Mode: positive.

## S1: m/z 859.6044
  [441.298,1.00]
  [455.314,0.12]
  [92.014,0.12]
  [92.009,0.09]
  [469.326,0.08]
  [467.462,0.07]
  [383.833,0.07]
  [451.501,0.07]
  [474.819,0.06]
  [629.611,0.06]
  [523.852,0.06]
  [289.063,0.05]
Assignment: Tentative composition C52H84NaO8+. Confidence 0.56. RT = 49.9 min.
Fragment ions: 441.298: C26H42NaO4+; 455.314: C27H44NaO4+; 467.462: C34H59+

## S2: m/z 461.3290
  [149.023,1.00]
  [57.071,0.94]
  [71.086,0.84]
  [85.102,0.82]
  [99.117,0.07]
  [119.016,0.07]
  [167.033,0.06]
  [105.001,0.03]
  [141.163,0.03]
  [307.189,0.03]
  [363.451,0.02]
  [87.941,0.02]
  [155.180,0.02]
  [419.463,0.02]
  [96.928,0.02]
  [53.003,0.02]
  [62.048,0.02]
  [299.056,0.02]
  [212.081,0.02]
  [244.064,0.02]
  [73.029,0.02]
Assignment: Fragments with one fitting formula: 99.117 C7H15+, 85.102 C6H13+. No confident formula. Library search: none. RT = 50.0 min

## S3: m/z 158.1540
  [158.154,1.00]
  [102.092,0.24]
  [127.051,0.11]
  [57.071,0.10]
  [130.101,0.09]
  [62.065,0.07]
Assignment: C9H20NO+; most likely C9H19NO as [M+H]+. No structure assigned. Confidence 0.89. RT = 50.6 min.
Fragment ions: 57.071: C4H9+; 102.092: C5H12NO+; 158.154: C9H20NO+ precursor
Candidates for C9H19NO [M+H]+, with the chance of each: N,N-dibutylformamide, CCCCN(C=O)CCCC, p=0.35; N-tert-butyl-2,2-dimethylpropanamide, CC(C)(C)NC(=O)C(C)(C)C, p=0.06; other, p=0.59

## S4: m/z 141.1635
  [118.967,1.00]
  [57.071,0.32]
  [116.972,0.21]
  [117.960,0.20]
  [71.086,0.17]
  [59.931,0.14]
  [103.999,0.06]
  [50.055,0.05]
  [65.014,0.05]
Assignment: Ion formula C10H21+; adduct and structure open. Much of the strong signal is not assigned to this ion. RT = 51.0 min

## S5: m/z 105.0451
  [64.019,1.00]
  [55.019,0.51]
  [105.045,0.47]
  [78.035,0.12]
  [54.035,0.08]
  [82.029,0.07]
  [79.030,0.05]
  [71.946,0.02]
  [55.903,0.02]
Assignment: Neutral losses: HCN to 78.035. Fragments with one fitting formula: 78.035 C5H4N+. No confident formula. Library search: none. RT = 54.9 min

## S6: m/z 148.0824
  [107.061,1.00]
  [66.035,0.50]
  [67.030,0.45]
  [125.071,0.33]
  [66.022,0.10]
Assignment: No confident formula. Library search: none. RT = 55.0 min

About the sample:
Acquired on: Q Exactive
Sample: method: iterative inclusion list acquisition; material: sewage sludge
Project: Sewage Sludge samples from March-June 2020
